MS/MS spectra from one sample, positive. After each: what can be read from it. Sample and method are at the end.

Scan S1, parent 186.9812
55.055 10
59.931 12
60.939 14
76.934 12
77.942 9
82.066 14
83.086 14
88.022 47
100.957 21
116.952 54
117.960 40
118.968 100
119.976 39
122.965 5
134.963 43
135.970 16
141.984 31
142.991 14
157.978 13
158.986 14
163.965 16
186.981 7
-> Reads as inorganic or metal-containing ion. RT = 847 s

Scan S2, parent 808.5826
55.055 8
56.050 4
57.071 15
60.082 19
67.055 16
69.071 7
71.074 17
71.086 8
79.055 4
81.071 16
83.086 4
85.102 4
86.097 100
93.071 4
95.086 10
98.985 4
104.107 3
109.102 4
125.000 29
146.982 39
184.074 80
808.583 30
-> Tentative composition C44H84NNaO8P+. RT = 847 s.
Fragment ions: 55.055 C4H7+; 56.050 C3H6N+; 57.071 C4H9+; 60.082 C3H10N+; 67.055 C5H7+; 69.071 C5H9+; 71.086 C5H11+; 81.071 C6H9+; 86.097 C5H12N+; 93.071 C7H9+; 95.086 C7H11+; 146.982 C2H5NaO4P+; 808.583 C44H84NNaO8P+ (precursor)

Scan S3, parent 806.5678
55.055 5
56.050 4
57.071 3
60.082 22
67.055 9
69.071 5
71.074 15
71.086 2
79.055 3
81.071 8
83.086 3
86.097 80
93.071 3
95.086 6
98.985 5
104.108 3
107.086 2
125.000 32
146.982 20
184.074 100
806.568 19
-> Probably PC 38:6, C46H80NO8P, as [M+H]+. RT = 848 s.
Fragment ions: 55.055 C4H7+; 56.050 C3H6N+; 60.082 C3H10N+; 67.055 C5H7+; 69.071 C5H9+; 81.071 C6H9+; 86.097 C5H12N+; 95.086 C7H11+; 98.985 H4O4P+; 125.000 C2H6O4P+; 184.074 C5H15NO4P+; 806.568 C46H81NO8P+ (precursor)

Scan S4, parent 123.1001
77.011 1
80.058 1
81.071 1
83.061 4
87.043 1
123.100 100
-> Unassigned. RT = 848 s

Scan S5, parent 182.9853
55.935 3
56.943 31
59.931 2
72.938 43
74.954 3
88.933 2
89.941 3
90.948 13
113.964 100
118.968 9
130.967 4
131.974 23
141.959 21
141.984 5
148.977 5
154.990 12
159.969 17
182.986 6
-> Reads as inorganic or metal-containing ion. RT = 848 s

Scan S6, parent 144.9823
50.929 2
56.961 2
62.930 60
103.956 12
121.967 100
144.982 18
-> Reads as inorganic or metal-containing ion. RT = 849 s

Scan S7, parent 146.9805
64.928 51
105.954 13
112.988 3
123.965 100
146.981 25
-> Reads as inorganic or metal-containing ion. RT = 849 s

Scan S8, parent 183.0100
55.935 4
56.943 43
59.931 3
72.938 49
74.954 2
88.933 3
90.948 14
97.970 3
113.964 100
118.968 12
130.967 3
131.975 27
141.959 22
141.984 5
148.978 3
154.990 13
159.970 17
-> Reads as inorganic or metal-containing ion. RT = 850 s

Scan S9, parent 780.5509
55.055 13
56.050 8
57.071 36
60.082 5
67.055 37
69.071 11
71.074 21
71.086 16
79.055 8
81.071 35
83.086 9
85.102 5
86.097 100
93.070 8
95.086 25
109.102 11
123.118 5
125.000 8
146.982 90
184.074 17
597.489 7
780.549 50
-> Ion C42H80NNaO8P+, likely [M+Na]+ of C42H80NO8P; structure open. Class: Glycerophospholipids. RT = 850 s.
Fragment ions: 55.055 C4H7+; 56.050 C3H6N+; 57.071 C4H9+; 60.082 C3H10N+; 67.055 C5H7+; 69.071 C5H9+; 71.086 C5H11+; 79.055 C6H7+; 81.071 C6H9+; 83.086 C6H11+; 85.102 C6H13+; 86.097 C5H12N+; 93.070 C7H9+; 95.086 C7H11+; 109.102 C8H13+; 123.118 C9H15+; 146.982 C2H5NaO4P+; 780.549 C42H80NNaO8P+ (precursor)

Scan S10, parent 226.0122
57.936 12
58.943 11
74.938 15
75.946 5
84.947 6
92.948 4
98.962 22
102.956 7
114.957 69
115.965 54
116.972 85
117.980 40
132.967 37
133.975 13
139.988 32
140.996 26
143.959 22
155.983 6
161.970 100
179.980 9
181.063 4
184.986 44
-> Reads as inorganic or metal-containing ion. RT = 850 s

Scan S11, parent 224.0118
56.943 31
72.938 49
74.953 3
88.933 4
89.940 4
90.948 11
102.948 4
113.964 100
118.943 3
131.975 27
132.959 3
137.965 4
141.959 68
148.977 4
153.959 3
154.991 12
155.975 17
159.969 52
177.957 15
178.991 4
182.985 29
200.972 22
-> Reads as inorganic or metal-containing ion. RT = 850 s

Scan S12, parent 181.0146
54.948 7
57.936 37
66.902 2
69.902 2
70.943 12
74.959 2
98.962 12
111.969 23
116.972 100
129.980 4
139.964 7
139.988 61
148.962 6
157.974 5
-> Reads as inorganic or metal-containing ion. RT = 851 s

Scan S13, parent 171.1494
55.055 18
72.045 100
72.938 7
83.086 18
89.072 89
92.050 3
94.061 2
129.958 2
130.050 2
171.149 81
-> Ion C9H19N2O+, likely [M+H]+ of C9H18N2O; structure open. RT = 851 s.
Candidates for C9H18N2O [M+H]+, with the chance of each: 0.28 3-Cyclohexyl-1,1-dimethylurea, CN(C)C(=O)NC1CCCCC1; 0.72 none of these
Fragment ions: 55.055 C4H7+ (C5H12N2O lost); 72.045 C3H6NO+ (C6H13N lost); 83.086 C6H11+ (C3H8N2O lost); 89.072 C3H9N2O+ (C6H10 lost); 171.149 C9H19N2O+ (precursor)

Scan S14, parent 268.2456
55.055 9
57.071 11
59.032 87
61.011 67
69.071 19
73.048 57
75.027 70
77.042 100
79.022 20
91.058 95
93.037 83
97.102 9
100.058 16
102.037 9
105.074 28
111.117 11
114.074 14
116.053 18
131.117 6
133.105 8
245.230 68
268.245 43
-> Small ions: 57.071 C4H9+, 55.055 C4H7+. RT = 851 s

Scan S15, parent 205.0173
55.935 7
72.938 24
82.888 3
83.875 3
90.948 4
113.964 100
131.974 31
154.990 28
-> Reads as inorganic or metal-containing ion. RT = 851 s

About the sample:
Source: Mus musculus
Mass spectrometer: Q Exactive
Preparation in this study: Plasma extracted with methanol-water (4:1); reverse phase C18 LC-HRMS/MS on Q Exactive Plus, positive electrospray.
Strain: C57Bl/6j
Method: C18 positive, Q Exactive Plus
Health: healthy
Treatment: control diet
Material: blood plasma
Extract: methanol-water (4:1)
Title: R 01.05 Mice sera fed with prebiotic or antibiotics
